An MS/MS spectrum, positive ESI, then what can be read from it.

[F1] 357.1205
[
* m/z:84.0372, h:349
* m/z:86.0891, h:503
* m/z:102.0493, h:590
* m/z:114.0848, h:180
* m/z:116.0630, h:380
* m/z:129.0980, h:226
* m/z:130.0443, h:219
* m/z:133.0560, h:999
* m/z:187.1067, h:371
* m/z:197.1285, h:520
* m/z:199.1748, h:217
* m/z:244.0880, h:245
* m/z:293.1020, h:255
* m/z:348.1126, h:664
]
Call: Losses from the precursor: CH2O2 + H2O to 293.1020. No confident formula. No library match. It comes off at 1.1 min.

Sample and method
Study organism: Homo sapiens
Mass spectrometer: maXis
Study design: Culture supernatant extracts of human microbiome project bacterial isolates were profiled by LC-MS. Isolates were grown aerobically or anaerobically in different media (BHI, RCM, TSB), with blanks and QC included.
Strain: Staphylococcus epidermidis NIHLM023
Extract: SPE, 100% methanol elution
Medium: tryptic soy broth
Setting: aerobic
Material: culture supernatant
Method: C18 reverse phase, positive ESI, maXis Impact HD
Title: HMP cultures full set
Tags: bacteria, cultures, gut
